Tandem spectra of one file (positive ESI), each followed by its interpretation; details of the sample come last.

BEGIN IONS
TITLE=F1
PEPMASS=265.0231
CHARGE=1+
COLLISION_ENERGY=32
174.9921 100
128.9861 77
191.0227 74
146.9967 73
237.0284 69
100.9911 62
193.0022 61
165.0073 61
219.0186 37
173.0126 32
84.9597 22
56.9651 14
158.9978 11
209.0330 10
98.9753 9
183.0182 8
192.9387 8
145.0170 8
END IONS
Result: Probably not a sample metabolite as such: calcium adduct ion, CaC7H13O8+. Elutes at 1.1 min.

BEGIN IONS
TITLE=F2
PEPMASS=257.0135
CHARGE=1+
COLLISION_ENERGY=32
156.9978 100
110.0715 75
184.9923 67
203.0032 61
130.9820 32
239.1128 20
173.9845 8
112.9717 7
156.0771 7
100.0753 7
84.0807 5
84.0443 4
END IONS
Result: No annotation. Elutes at 1.1 min.

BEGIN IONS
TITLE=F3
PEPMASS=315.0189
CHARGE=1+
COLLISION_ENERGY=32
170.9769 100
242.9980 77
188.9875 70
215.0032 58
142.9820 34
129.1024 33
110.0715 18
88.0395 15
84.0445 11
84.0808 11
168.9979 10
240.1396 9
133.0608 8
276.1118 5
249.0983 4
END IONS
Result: Small ions: 110.0715 C5H8N3+, 88.0395 C3H6NO2+, 84.0808 C5H10N+, 84.0445 C4H6NO+. Often a marker: 110.0715 (histidine immonium); isomers are possible. Elutes at 1.1 min.

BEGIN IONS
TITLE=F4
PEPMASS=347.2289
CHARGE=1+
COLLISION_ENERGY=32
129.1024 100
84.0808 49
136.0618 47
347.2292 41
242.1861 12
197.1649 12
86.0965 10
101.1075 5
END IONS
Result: [M+H]+ of C15H30N4O5; a weak lead is Lys-Leu-Ser, CC(C)CC(NC(=O)C(N)CCCCN)C(=O)NC(CO)C(=O)O or something close to it. Class: Polypeptides. Elutes at 1.1 min.
Annotated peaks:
  84.0808 C5H10N+
  86.0965 C5H12N+
  101.1075 C5H13N2+
  129.1024 C6H13N2O+
  197.1649 C11H21N2O+
  242.1861 C12H24N3O2+
  347.2292 C15H31N4O5+ precursor
Structure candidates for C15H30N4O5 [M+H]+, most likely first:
  Lys-Leu-Ser, CC(C)CC(NC(=O)C(N)CCCCN)C(=O)NC(CO)C(=O)O 20%
  Lys-Ile-Ser, CCC(C)C(NC(=O)C(N)CCCCN)C(=O)NC(CO)C(=O)O 5%
  other 75%

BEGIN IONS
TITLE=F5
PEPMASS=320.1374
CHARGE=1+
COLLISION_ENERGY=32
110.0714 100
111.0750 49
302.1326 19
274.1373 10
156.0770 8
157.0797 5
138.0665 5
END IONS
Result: Small ions: 156.0770 C6H10N3O2+, 138.0665 C6H8N3O+, 110.0714 C5H8N3+. Often a marker: 110.0714 (histidine immonium); isomers are possible. The spectrum may be mixed. Elutes at 1.1 min.

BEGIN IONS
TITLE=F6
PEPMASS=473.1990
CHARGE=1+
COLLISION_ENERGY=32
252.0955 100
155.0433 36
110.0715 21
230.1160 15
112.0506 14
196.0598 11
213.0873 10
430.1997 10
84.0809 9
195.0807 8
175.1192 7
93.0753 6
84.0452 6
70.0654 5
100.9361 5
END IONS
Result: Small ions: 112.0506 C4H6N3O+, 110.0715 C5H8N3+, 84.0809 C5H10N+, 70.0654 C4H8N+. Often a marker: 110.0715 (histidine immonium); isomers are possible. Elutes at 1.0 min.

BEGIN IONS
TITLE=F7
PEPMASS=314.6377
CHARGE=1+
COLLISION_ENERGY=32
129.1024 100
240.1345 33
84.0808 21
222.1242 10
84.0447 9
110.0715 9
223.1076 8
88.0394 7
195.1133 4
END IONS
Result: Reads as multiply charged ion. This ion alone may not settle the call. The spectrum may be mixed. Elutes at 1.0 min.

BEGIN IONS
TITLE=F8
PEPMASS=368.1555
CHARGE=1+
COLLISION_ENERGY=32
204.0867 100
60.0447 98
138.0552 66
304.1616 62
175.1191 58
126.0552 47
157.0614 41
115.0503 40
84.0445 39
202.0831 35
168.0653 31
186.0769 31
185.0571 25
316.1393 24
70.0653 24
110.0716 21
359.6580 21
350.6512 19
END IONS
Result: Ion C14H26NO10+, likely [M+H]+ of C14H25NO10; structure open. Class: Organooxygen compounds. A better scan would help confirm this. The spectrum may be mixed. Elutes at 1.1 min.
Annotated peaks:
  60.0447 C2H6NO+
  70.0653 C4H8N+
  84.0445 C4H6NO+
  126.0552 C6H8NO2+
  138.0552 C7H8NO2+
  168.0653 C8H10NO3+
  186.0769 C8H12NO4+
  204.0867 C8H14NO5+
Structure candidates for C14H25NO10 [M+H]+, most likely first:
  CC(=O)NC1C(O)OC(CO)C(O)C1OC1OC(C)C(O)C(O)C1O 17%
  alpha-Fucp-(1->4)-GlcpNAc, CC(=O)NC1C(O)OC(CO)C(OC2OC(C)C(O)C(O)C2O)C1O 6%
  other 77%

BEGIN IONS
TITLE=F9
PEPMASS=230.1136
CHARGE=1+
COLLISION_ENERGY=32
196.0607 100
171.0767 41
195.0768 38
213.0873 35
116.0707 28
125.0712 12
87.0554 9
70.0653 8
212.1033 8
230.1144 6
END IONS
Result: Ion formula C9H16N3O4+; adduct and structure open. Class: Carboxylic acids and derivatives. Elutes at 1.0 min.
Annotated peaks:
  70.0653 C4H8N+
  87.0554 C3H7N2O+
  116.0707 C5H10NO2+
  125.0712 C6H9N2O+
  171.0767 C7H11N2O3+
  195.0768 C9H11N2O3+
  212.1033 C9H14N3O3+
  213.0873 C9H13N2O4+
  230.1144 C9H16N3O4+ precursor

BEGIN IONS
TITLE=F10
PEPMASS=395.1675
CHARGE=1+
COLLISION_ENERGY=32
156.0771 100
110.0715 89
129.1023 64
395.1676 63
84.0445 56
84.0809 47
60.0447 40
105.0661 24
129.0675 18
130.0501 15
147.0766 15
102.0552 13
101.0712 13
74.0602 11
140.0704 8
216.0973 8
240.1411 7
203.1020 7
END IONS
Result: Ion C16H23N6O6+, likely [M+H]+ of C16H22N6O6; structure open. Elutes at 1.1 min.
Annotated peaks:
  60.0447 C2H6NO+
  74.0602 C3H8NO+
  84.0445 C4H6NO+
  84.0809 C5H10N+
  101.0712 C4H9N2O+
  102.0552 C4H8NO2+
  105.0661 C3H9N2O2+
  110.0715 C5H8N3+
  129.1023 C6H13N2O+
  130.0501 C5H8NO3+
  140.0704 C7H10NO2+
  147.0766 C5H11N2O3+
  156.0771 C6H10N3O2+
  203.1020 C8H15N2O4+
  216.0973 C8H14N3O4+
  395.1676 C16H23N6O6+ precursor
Structure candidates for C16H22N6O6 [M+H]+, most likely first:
  NC(=O)CCC(NC(=O)C(Cc1cnc[nH]1)NC(=O)C1CCC(=O)N1)C(=O)O (in silico) 20%
  other 80%

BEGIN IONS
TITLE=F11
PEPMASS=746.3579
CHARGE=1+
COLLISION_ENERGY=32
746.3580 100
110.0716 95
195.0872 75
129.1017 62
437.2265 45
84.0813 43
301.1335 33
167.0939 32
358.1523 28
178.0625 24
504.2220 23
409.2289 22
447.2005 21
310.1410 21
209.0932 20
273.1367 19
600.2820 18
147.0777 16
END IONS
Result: Small ions: 110.0716 C5H8N3+, 84.0813 C5H10N+. Often a marker: 110.0716 (histidine immonium), 84.0813 (lysine or pipecolate immonium); isomers are possible. Elutes at 1.0 min.

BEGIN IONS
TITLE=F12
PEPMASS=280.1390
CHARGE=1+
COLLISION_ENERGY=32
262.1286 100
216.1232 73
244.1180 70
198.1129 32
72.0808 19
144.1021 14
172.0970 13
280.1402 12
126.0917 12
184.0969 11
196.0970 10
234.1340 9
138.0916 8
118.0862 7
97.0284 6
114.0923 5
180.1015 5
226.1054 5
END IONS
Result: [M+H]+ of C11H21NO7; a weak lead is CC(C)C(NC(C=O)C(O)C(O)C(O)CO)C(=O)O or something close to it. Class: Carboxylic acids and derivatives. Elutes at 1.0 min.
Annotated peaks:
  72.0808 C4H10N+
  97.0284 C5H5O2+
  114.0923 C6H12NO+
  118.0862 C5H12NO2+
  126.0917 C7H12NO+
  138.0916 C8H12NO+
  144.1021 C7H14NO2+
  172.0970 C8H14NO3+
  180.1015 C10H14NO2+
  184.0969 C9H14NO3+
  196.0970 C10H14NO3+
  198.1129 C10H16NO3+
  216.1232 C10H18NO4+
  234.1340 C10H20NO5+
  244.1180 C11H18NO5+
  262.1286 C11H20NO6+
  280.1402 C11H22NO7+ precursor
Structure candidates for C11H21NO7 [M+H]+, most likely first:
  CC(C)C(NC(C=O)C(O)C(O)C(O)CO)C(=O)O 43%
  N-(1-deoxy-fructopyranos-1-yl)-valine betaine, CC(C)C(NCC1(O)OCC(O)C(O)C1O)C(=O)O 7%
  CC(C)C(N)C(=O)OCC1(O)OC(CO)C(O)C1O 5%
  other 45%

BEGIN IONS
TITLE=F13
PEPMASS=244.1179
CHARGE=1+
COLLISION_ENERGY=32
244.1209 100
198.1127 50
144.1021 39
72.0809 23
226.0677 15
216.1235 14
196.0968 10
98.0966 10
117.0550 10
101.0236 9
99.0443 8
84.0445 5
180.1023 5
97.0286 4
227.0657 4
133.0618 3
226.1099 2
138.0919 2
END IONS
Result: Precursor loses CH2O2 to 198.1127. Ranked ion formulas (unconfirmed): C11H18NO5+ (score 0.97, explains 80%). Top candidate: [M+H]+ of C11H17NO5. Assuming C11H18NO5+: assigned ions: 216.1235 C10H18NO4+, 198.1127 C10H16NO3+, 196.0968 C10H14NO3+, 180.1023 C10H14NO2+, 144.1021 C7H14NO2+, 138.0919 C8H12NO+, 117.0550 C5H9O3+, 101.0236 C4H5O3+, 99.0443 C5H7O2+, 98.0966 C6H12N+, 97.0286 C5H5O2+, 84.0445 C4H6NO+, 72.0809 C4H10N+. The spectrum may be mixed. Elutes at 1.0 min.

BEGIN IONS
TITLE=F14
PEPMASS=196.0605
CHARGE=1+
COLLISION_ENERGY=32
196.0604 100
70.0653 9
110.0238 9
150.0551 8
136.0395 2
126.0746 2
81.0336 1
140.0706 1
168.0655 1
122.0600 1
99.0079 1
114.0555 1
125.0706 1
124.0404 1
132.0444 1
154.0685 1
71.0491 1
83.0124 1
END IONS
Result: Ion formula C9H10NO4+; adduct and structure open. Possibly formed in the source. Elutes at 0.9 min.
Annotated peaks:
  71.0491 C4H7O+
  81.0336 C5H5O+
  83.0124 C4H3O2+
  99.0079 C4H3O3+
  110.0238 C5H4NO2+
  114.0555 C5H8NO2+
  122.0600 C7H8NO+
  124.0404 C6H6NO2+
  132.0444 C8H6NO+
  136.0395 C7H6NO2+
  140.0706 C7H10NO2+
  150.0551 C8H8NO2+
  168.0655 C8H10NO3+
  196.0604 C9H10NO4+ precursor

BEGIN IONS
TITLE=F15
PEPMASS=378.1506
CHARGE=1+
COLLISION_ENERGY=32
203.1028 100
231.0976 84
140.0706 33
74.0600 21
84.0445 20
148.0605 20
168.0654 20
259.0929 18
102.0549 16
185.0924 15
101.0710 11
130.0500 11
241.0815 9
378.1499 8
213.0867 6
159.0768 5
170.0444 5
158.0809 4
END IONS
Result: [M+H]+ of C14H23N3O9; a weak lead is Thr-Glu-Glu, CC(O)C(N)C(=O)NC(CCC(=O)O)C(=O)NC(CCC(=O)O)C(=O)O or something close to it. Elutes at 1.0 min.
Annotated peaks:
  74.0600 C3H8NO+
  84.0445 C4H6NO+
  101.0710 C4H9N2O+
  102.0549 C4H8NO2+
  130.0500 C5H8NO3+
  140.0706 C7H10NO2+
  148.0605 C5H10NO4+
  158.0809 C7H12NO3+
  159.0768 C6H11N2O3+
  168.0654 C8H10NO3+
  170.0444 C7H8NO4+
  185.0924 C8H13N2O3+
  203.1028 C8H15N2O4+
  213.0867 C9H13N2O4+
  231.0976 C9H15N2O5+
  241.0815 C10H13N2O5+
  259.0929 C10H15N2O6+
  378.1499 C14H24N3O9+ precursor
Structure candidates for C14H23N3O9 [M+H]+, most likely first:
  Thr-Glu-Glu, CC(O)C(N)C(=O)NC(CCC(=O)O)C(=O)NC(CCC(=O)O)C(=O)O 35%
  other 65%

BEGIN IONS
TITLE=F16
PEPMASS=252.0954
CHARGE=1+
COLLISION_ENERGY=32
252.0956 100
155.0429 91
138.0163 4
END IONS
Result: Likely prolylasparagine, NC(=O)CC(NC(=O)C1CCCN1)C(=O)O or a close isomer (C9H15N3O4, [M+Na]+). Elutes at 0.9 min.
Annotated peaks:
  138.0163 C4H5NNaO3+
  155.0429 C4H8N2NaO3+
  252.0956 C9H15N3NaO4+ precursor
Structure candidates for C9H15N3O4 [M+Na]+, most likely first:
  prolylasparagine, NC(=O)CC(NC(=O)C1CCCN1)C(=O)O 75%
  other 25%

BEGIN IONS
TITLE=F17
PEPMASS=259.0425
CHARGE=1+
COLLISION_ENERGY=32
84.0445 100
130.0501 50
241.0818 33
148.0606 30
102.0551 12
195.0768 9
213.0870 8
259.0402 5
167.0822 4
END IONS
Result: Ion formula probably C8H12NaO8+. The call may need more than this one scan. Much of the strong signal is not assigned to this ion. The spectrum may be mixed. Elutes at 1.0 min.

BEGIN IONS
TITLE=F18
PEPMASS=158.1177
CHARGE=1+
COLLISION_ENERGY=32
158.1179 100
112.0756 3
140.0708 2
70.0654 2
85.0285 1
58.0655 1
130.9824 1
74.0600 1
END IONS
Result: Ion C8H16NO2+, likely [M+H]+ of C8H15NO2; structure open. Elutes at 1.0 min.
Annotated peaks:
  58.0655 C3H8N+
  70.0654 C4H8N+
  74.0600 C3H8NO+
  85.0285 C4H5O2+
  112.0756 C6H10NO+
  158.1179 C8H16NO2+ precursor

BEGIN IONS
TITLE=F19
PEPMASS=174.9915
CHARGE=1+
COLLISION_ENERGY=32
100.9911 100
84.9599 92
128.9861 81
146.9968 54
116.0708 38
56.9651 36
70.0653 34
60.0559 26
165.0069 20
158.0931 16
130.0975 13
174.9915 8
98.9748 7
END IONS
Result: Probably not a sample metabolite as such: calcium adduct ion, CaC4H7O5+. Elutes at 1.1 min.

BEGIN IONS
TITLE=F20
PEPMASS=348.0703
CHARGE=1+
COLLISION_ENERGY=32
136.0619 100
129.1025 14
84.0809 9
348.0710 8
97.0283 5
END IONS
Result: Likely adenosine 5'-monophosphate, Nc1ncnc2c1ncn2C1OC(COP(=O)(O)O)C(O)C1O (C10H14N5O7P, [M+H]+). Class: Purine nucleotides. Elutes at 1.1 min.
Annotated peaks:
  84.0809 C5H10N+
  97.0283 C5H5O2+
  129.1025 C6H13N2O+
  136.0619 C5H6N5+ protonated adenine
  348.0710 C10H15N5O7P+ precursor
Structure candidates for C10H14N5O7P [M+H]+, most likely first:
  adenosine 5'-monophosphate, Nc1ncnc2c1ncn2C1OC(COP(=O)(O)O)C(O)C1O 80%
  other 20%

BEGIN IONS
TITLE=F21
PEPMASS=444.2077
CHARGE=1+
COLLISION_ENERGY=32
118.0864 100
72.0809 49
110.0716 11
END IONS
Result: Small ions: 118.0864 C5H12NO2+, 110.0716 C5H8N3+, 72.0809 C4H10N+. Elutes at 1.0 min.

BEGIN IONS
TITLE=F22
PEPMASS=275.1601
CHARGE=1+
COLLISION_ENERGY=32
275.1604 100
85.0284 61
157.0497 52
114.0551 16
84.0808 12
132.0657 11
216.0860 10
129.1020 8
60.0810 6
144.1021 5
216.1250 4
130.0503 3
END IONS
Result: Ion C12H23N2O5+, likely [M+H]+ of C12H22N2O5; structure open. Class: Fatty Acyls. Elutes at 1.1 min.
Annotated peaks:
  60.0810 C3H10N+
  84.0808 C5H10N+
  85.0284 C4H5O2+
  114.0551 C5H8NO2+
  129.1020 C6H13N2O+
  130.0503 C5H8NO3+
  132.0657 C5H10NO3+
  144.1021 C7H14NO2+
  157.0497 C7H9O4+
  216.0860 C9H14NO5+
  275.1604 C12H23N2O5+ precursor
Structure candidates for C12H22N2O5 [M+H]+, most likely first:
  CC(=O)NCCC(=O)OC(CC(=O)[O-])C[N+](C)(C)C (in silico) 20%
  other 80%

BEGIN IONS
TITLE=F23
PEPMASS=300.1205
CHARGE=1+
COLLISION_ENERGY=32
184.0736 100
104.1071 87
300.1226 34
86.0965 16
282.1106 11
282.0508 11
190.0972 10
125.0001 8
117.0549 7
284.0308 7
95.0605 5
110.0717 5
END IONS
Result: Likely the lipid LPC 2:0 (C10H22NO7P, [M+H]+). Elutes at 1.1 min.
Annotated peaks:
  86.0965 C5H12N+
  104.1071 C5H14NO+
  117.0549 C5H9O3+
  125.0001 C2H6O4P+
  184.0736 C5H15NO4P+
  282.1106 C10H21NO6P+
  300.1226 C10H23NO7P+ precursor

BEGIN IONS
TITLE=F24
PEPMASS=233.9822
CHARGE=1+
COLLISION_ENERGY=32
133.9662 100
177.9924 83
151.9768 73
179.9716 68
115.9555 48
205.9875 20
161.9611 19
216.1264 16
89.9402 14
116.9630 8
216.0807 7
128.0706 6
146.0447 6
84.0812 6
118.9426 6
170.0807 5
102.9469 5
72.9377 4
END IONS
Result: Reads as inorganic or metal-containing ion. Elutes at 1.1 min.

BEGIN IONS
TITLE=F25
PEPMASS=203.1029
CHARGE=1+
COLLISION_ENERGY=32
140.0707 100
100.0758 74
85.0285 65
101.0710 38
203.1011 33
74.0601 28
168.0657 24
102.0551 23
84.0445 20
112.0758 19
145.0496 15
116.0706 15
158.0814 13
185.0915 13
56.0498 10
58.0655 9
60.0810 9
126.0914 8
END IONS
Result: Small ions: 158.0814 C7H12NO3+, 145.0496 C6H9O4+, 140.0707 C7H10NO2+, 126.0914 C7H12NO+, 116.0706 C5H10NO2+, 112.0758 C6H10NO+, 102.0551 C4H8NO2+, 101.0710 C4H9N2O+, 100.0758 C5H10NO+, 85.0285 C4H5O2+, 84.0445 C4H6NO+, 74.0601 C3H8NO+, 60.0810 C3H10N+, 58.0655 C3H8N+, 56.0498 C3H6N+. Often a marker: 85.0285 (the acylcarnitine marker), 84.0445 (glutamate or glutamine fragment); isomers are possible. The spectrum may be mixed. Elutes at 1.0 min.

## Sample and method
Organism: Homo sapiens
Mass spectrometer: Thermo Q Exactive HF-X Orbitrap
Preparation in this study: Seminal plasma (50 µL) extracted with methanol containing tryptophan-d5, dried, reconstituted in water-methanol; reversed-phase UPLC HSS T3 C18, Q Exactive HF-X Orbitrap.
Birth outcome: Not-live birth
Clinical group: low semen quality
Material: seminal plasma
Sample: seminal quality: LSQ
Project: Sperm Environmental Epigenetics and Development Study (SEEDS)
